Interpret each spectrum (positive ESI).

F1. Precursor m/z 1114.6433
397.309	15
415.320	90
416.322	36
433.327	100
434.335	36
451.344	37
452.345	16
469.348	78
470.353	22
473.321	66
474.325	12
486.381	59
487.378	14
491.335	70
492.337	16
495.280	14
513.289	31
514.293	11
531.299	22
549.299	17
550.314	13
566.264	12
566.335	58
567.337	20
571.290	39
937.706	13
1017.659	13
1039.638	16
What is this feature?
Ion C54H100NO18S2+, likely [2M+NH4]+ of C27H48O9S; structure open. Likely class: Steroids and steroid derivatives. Another ion of the same compound would help confirm this. Elutes at 266 s.
Assigned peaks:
  1039.638: C53H99O15S2+
  433.327: C27H45O4+

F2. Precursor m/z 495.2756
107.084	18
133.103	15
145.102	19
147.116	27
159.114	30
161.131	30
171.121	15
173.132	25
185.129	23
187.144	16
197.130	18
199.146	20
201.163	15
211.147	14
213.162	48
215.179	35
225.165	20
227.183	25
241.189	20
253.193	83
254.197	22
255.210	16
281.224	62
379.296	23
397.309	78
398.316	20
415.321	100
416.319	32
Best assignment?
Ion C27H43O6S+, likely [M+H-2H2O]+ of C27H46O8S; structure open. Likely class: Steroids and steroid derivatives. This scan alone may not settle the call. Elutes at 260 s.
Assigned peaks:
  415.321: C27H43O3+
  397.309: C27H41O2+
  281.224: C21H29+
  255.210: C19H27+
  253.193: C19H25+
  227.183: C14H27S+
  215.179: C16H23+
  213.162: C16H21+
  211.147: C16H19+
  201.163: C15H21+
  173.132: C13H17+
  171.121: C10H19S+
  161.131: C12H17+
  147.116: C11H15+
  145.102: C11H13+
  133.103: C7H17S+

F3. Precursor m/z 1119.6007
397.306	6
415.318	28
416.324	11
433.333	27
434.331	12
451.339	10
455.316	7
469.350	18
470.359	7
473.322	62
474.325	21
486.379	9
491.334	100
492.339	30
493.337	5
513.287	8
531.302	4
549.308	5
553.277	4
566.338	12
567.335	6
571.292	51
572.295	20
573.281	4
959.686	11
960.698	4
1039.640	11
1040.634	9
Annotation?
Best ion formula, uncertain: C54H96NaO18S2+. Likely class: Steroids and steroid derivatives. Elutes at 267 s.
Assigned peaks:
  1039.640: C54H96NaO15S+

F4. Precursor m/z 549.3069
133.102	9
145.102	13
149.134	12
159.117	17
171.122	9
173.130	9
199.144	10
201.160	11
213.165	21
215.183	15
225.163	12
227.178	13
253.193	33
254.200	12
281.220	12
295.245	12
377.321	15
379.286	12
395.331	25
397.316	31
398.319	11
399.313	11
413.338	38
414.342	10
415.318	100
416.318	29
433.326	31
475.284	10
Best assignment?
Ion C27H49O9S+, likely [M+H]+ of C27H48O9S; structure open. This scan alone may not settle the call. Elutes at 311 s.
Chance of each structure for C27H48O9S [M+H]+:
  5beta-scymnol sulfate, CC(CCC(O)C(CO)COS(=O)(=O)O)C1CCC2C3C(O)CC4CC(O)CCC4(C)C3CC(O)C12C 0.31
  CC(CO)C(CCC(C)C1CCC2C3C(O)CC4CC(O)C(O)CC4(C)C3CC(O)C12C)OS(=O)(=O)O 0.16
  other 0.53
Assigned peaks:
  399.313: C23H43O5+
  397.316: C24H45O2S+
  295.245: C19H35S+
  253.193: C19H25+
  227.178: C17H23+
  225.163: C17H21+
  215.183: C13H27S+
  171.122: C10H19S+
  159.117: C12H15+
  145.102: C11H13+
  133.102: C10H13+

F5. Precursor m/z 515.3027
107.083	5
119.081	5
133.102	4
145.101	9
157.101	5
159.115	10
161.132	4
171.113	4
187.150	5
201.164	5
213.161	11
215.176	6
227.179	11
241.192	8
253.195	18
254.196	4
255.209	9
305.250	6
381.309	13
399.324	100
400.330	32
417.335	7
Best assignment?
The ion is C27H47O7S+. Much of the strong signal is not assigned to this ion. Elutes at 287 s.

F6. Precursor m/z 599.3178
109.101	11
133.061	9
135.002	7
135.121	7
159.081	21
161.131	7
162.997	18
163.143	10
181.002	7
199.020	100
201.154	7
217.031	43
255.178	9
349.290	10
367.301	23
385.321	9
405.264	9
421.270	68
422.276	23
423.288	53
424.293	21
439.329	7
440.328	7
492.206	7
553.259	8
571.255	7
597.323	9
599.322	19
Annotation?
Best ion formula, uncertain: C32H48NaO9+. Elutes at 316 s.
Assigned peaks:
  599.322: precursor
  367.301: C26H39O+
  349.290: C26H37+
  217.031: C6H10NaO7+
  199.020: C6H8NaO6+
  159.081: C11H11O+
  133.061: C7H10NaO+
  109.101: C8H13+

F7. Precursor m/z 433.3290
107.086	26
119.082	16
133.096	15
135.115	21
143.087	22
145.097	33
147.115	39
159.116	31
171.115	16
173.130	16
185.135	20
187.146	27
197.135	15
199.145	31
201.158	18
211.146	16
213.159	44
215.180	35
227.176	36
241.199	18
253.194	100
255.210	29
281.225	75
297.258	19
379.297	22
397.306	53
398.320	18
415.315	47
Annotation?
The ion is C27H45O4+. This scan alone may not settle the call. Much of the strong signal is not assigned to this ion. Elutes at 257 s.

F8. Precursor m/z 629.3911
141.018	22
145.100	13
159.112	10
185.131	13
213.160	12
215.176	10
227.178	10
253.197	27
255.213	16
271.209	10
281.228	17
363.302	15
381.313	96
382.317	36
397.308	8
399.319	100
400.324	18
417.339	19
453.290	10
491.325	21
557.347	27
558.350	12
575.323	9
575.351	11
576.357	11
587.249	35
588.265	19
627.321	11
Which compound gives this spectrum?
Ion C33H57O11+, likely [M+H]+ of C33H56O11; structure open. Elutes at 271 s.

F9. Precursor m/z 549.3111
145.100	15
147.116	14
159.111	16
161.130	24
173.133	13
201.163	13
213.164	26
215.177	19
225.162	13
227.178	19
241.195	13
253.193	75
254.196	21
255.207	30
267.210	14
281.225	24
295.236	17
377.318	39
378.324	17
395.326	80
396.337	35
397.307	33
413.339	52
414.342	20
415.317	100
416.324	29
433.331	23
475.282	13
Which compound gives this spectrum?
The ion is C27H49O9S+. This scan alone may not settle the call. Much of the strong signal is not assigned to this ion. Elutes at 308 s.

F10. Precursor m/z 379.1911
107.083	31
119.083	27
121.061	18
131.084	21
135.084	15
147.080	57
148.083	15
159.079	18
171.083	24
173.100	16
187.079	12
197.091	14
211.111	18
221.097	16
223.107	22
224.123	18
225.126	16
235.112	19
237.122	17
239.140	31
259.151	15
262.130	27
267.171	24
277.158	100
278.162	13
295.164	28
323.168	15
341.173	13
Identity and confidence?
Ion C21H28FO5+, likely [M+H]+ of C21H27FO5; structure open. Likely class: Steroids and steroid derivatives. This scan alone may not settle the call. Elutes at 267 s.
Chance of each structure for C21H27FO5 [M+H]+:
  CC1CC2C3CC=C4CC(=O)C=CC4(C)C3(F)C(O)CC2(C)C1(O)C(=O)O 0.29
  CC1CC2C3CC(F)C4=CC(=O)C=CC4(C)C3C(O)CC2(C)C1(O)C(=O)O 0.11
  CC12C=CC=CC1=CCC1C3CC(O)C(O)(C(=O)CO)C3(C)CC(O)C12F 0.07
  CC1CC2C3CCC4=CC(=O)C=CC4C3(F)C(O)CC2(C)C1(O)C(=O)CO 0.04
  CC1CC2C(CC(O)C3(F)C2CC=C2CC(=O)C=CC23C)C1(O)C(=O)CO 0.03
  other 0.46
Assigned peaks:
  323.168: C18H24FO4+
  267.171: C19H23O+
  259.151: C17H20FO+
  235.112: C14H16FO2+
  221.097: C13H14FO2+
  171.083: C9H12FO2+
  159.079: C11H11O+
  131.084: C10H11+

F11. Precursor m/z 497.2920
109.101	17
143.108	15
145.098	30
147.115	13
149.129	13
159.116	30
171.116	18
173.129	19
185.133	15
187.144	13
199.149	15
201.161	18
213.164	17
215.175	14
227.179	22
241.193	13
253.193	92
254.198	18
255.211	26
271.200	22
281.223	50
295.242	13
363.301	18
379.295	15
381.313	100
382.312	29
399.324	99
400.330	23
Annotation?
The ion is C27H45O6S+. Elutes at 284 s.

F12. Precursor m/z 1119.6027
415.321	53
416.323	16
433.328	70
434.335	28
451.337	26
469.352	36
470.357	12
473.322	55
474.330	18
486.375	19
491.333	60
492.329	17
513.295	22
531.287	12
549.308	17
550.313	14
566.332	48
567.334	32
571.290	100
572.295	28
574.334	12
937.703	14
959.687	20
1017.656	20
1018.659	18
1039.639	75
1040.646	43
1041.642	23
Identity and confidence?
Best ion formula, uncertain: C54H96NaO18S2+. Likely class: Steroids and steroid derivatives. Elutes at 263 s.
Assigned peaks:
  1039.639: C54H96NaO15S+

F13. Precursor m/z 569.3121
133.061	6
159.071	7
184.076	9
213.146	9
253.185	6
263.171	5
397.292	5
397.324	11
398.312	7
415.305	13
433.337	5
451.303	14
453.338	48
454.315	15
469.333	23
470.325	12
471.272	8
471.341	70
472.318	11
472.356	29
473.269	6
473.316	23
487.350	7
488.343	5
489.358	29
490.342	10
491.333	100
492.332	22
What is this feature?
Best ion formula, uncertain: C28H50NaO8S+. This scan alone may not settle the call. Elutes at 311 s.
Assigned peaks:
  491.333: C27H48NaO6+
  489.358: C28H50NaO5+
  471.341: C28H48NaO4+
  433.337: C24H49O4S+
  133.061: C7H10NaO+

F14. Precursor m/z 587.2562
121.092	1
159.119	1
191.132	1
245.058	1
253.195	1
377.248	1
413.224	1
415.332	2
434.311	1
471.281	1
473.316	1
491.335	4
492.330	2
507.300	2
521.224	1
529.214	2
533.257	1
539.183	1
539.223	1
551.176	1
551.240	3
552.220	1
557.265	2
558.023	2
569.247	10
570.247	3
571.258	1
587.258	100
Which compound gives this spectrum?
Precursor loses H2O to 569.247, H2O + NH3 to 552.220, SO3 to 507.300. Elutes at 262 s.

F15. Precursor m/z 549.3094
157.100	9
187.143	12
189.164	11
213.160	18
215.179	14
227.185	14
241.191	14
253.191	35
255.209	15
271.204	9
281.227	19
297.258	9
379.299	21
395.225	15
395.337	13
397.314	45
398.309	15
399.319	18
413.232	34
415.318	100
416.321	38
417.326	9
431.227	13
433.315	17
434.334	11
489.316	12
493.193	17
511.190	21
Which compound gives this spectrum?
The ion is C27H49O9S+. Much of the strong signal is not assigned to this ion. Elutes at 302 s.

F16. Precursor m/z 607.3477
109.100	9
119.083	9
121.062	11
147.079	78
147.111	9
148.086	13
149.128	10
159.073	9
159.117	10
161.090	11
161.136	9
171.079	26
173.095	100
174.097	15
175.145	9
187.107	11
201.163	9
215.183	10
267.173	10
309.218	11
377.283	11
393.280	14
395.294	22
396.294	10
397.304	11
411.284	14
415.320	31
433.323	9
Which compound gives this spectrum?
Best ion formula, uncertain: C33H51O10+. Elutes at 274 s.
Assigned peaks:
  415.320: C27H43O3+
  395.294: C27H39O2+
  377.283: C27H37O+
  309.218: C22H29O+
  267.173: C19H23O+
  201.163: C15H21+
  173.095: C12H13O+
  171.079: C12H11O+
  159.117: C12H15+
  147.079: C10H11O+
  109.100: C8H13+

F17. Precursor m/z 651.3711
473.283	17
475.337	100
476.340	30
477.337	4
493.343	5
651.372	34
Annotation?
Ion C33H56NaO11+, likely [M+Na]+ of C33H56O11; structure open. Likely class: Steroids and steroid derivatives. Another ion of the same compound would help confirm this. Elutes at 281 s.
Assigned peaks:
  651.372: precursor
  475.337: C27H48NaO5+
  473.283: C26H42NaO6+

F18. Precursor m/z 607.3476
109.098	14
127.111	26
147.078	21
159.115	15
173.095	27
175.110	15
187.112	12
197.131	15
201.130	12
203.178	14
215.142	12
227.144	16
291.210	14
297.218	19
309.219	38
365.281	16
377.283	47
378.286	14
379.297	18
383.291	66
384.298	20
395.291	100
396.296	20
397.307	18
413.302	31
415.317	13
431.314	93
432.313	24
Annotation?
Best ion formula, uncertain: C33H51O10+. Elutes at 277 s.
Assigned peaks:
  431.314: C27H43O4+
  415.317: C27H43O3+
  413.302: C27H41O3+
  397.307: C27H41O2+
  395.291: C27H39O2+
  383.291: C26H39O2+
  379.297: C27H39O+
  377.283: C27H37O+
  365.281: C26H37O+
  309.219: C22H29O+
  291.210: C22H27+
  227.144: C16H19O+
  215.142: C15H19O+
  203.178: C15H23+
  197.131: C15H17+
  187.112: C13H15O+
  173.095: C12H13O+
  159.115: C12H15+
  127.111: C8H15O+

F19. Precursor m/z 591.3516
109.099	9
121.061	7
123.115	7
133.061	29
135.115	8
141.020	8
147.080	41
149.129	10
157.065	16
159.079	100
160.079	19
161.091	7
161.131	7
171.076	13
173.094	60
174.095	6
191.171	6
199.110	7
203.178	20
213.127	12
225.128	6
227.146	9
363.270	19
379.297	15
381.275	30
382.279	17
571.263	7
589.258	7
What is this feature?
Best ion formula, uncertain: C33H51O9+. This scan alone may not settle the call. Elutes at 313 s.
Assigned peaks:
  381.275: C26H37O2+
  379.297: C27H39O+
  225.128: C16H17O+
  213.127: C15H17O+
  203.178: C15H23+
  199.110: C14H15O+
  159.079: C11H11O+
  157.065: C11H9O+
  147.080: C10H11O+
  141.020: C6H5O4+
  123.115: C9H15+

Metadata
Source given for the study: animalia
Mass spectrometer: maXis
Preparation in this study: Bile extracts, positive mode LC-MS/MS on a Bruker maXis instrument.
Method: positive mode LC-MS/MS, maXis
Material: bile
Study: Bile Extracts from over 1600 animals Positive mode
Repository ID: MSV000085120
